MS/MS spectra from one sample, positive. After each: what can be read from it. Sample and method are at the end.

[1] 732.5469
547.332,8[C24H51O13+ (loss of C12H27N)] 526.112,4 406.407,8 387.027,4 216.798,4 177.112,14[C8H17O4+] 142.159,100 134.044,3 133.086,56[C6H13O3+] 124.113,3 117.091,4 89.060,89[C4H9O2+] 87.044,10[C4H7O2+]
ID: Tentative composition C36H78NO13+. Class: Organooxygen compounds. Observed at 10.8 min.

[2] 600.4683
415.254,20[C18H39O10+ (loss of C12H27N)] 371.227,3 283.176,2 221.138,3 177.112,17[C8H17O4+] 133.086,71[C6H13O3+] 131.070,2 89.060,100[C4H9O2+] 87.044,5[C4H7O2+]
ID: Likely Polidocanol, CCCCCCCCCCCCOCCOCCOCCOCCOCCOCCOCCOCCOCCO or a close isomer (C30H62O10, [M+NH4]+). Class: Organooxygen compounds. Observed at 10.9 min.
Candidates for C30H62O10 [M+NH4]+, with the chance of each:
  Polidocanol, CCCCCCCCCCCCOCCOCCOCCOCCOCCOCCOCCOCCOCCO 0.86
  none of these 0.14

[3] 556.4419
371.228,25[C16H35O9+ (loss of C12H27N)] 327.202,3 283.175,4 221.139,3 177.112,19[C8H17O4+] 133.086,69[C6H13O3+] 89.060,100[C4H9O2+] 87.044,5[C4H7O2+]
ID: Likely Octaethylene glycol monododecyl ether, CCCCCCCCCCCCOCCOCCOCCOCCOCCOCCOCCOCCO or a close isomer (C28H58O9, [M+NH4]+). Observed at 10.9 min.
Candidates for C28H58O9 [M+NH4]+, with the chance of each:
  Octaethylene glycol monododecyl ether, CCCCCCCCCCCCOCCOCCOCCOCCOCCOCCOCCOCCO 0.75
  none of these 0.25

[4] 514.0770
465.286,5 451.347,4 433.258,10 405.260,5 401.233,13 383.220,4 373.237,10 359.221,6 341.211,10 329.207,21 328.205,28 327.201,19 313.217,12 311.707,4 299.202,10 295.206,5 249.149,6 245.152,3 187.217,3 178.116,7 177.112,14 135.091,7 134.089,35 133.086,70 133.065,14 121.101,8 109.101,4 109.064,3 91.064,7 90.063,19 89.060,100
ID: Fragments with one fitting formula: 121.101 C9H13+, 89.060 C4H9O2+. Formula: undetermined. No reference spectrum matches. Observed at 10.9 min.

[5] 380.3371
195.123,100[C8H19O5+ (loss of C12H27N)] 177.112,8 151.097,8[C6H15O4+] 133.086,47 107.070,7[C4H11O3+] 98.984,3 89.060,83
ID: [M+NH4]+ of C20H42O5; a weak lead is 3,6,9,12-Tetraoxatetracosan-1-ol, CCCCCCCCCCCCOCCOCCOCCOCCO or something close to it. Observed at 10.9 min.
Candidates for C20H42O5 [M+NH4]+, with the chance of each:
  3,6,9,12-Tetraoxatetracosan-1-ol, CCCCCCCCCCCCOCCOCCOCCOCCO 0.69
  2-[2-[2-(2-dodecan-2-yloxyethoxy)ethoxy]ethoxy]ethanol, CCCCCCCCCCC(C)OCCOCCOCCOCCO 0.09
  2-[2-[2-(2-dodecan-3-yloxyethoxy)ethoxy]ethoxy]ethanol, CCCCCCCCCC(CC)OCCOCCOCCOCCO 0.06
  none of these 0.16

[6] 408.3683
408.368,5[C22H50NO5+ (precursor)] 363.310,5[C20H43O5+ (loss of C2H7N)] 273.256,2 241.216,8 195.123,100[C8H19O5+] 177.112,4 151.096,3 133.086,24 107.070,3 89.060,40
ID: Ion C22H50NO5+, likely [M+NH4]+ of C22H46O5; structure open. Class: Organooxygen compounds. Observed at 10.9 min.
Candidates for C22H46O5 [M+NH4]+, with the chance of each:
  2-[2-[2-(2-tetradecoxyethoxy)ethoxy]ethoxy]ethanol, CCCCCCCCCCCCCCOCCOCCOCCOCCO 0.30
  CCCCCCCCCCCCC(C)OCCOCCOCCOCCO (in silico) 0.03
  none of these 0.67

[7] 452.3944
452.398,9[C24H54NO6+ (precursor)] 424.940,8 407.340,5 241.216,44[C15H29O2+] 239.171,7 239.149,100[C10H23O6+] 177.113,13 151.097,4 133.086,49 95.086,5[C7H11+] 89.060,73 76.064,3
ID: Likely CCCCCCCCCCCCCCOCCOCCOCCOCCOCCO or a close isomer (C24H50O6, [M+NH4]+). Class: Organooxygen compounds. Observed at 10.9 min.
Candidates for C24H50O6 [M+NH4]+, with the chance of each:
  CCCCCCCCCCCCCCOCCOCCOCCOCCOCCO 0.72
  none of these 0.28

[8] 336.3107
319.300,19 301.289,13 235.242,2 189.164,3 175.149,4 161.133,5[C12H17+ (loss of C6H25NO4)] 151.097,100[C6H15O4+ (loss of C12H27N)] 149.133,4[C11H17+ (loss of C7H25NO4)] 147.117,6[C11H15+ (loss of C7H27NO4)] 137.133,4 135.117,9[C10H15+] 133.101,7[C10H13+] 133.086,13 128.107,3 125.096,2 123.117,10[C9H15+] 121.101,9[C9H13+] 119.086,4 114.091,4 111.117,5[C8H15+] 111.080,3 109.101,18[C8H13+] 107.086,7[C8H11+] 107.070,4[C4H11O3+] 105.070,3 100.076,3 97.101,14[C7H13+] 97.065,4 95.086,28[C7H11+] 93.070,6[C7H9+] 91.054,4 89.060,71 85.101,3 83.086,15[C6H11+] 81.070,23[C6H9+] 79.054,4
ID: Likely Triethylene Glycol Monododecyl Ether, CCCCCCCCCCCCOCCOCCOCCO or a close isomer (C18H38O4, [M+NH4]+). Class: Organooxygen compounds. Observed at 10.9 min.
Candidates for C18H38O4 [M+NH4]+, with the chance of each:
  Triethylene Glycol Monododecyl Ether, CCCCCCCCCCCCOCCOCCOCCO 0.78
  2-[2-[2-(3-methylundecoxy)ethoxy]ethoxy]ethanol, CCCCCCCCC(C)CCOCCOCCOCCO 0.03
  none of these 0.19

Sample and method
Source given for the study: environmental samples
Acquired on: Q Exactive
Study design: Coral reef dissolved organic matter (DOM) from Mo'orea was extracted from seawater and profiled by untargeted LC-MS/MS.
Material: seawater DOM (PPL extract)
Method: Q Exactive LC-MS/MS, PPL extract
Setting: coral reef, Mo'orea
Title: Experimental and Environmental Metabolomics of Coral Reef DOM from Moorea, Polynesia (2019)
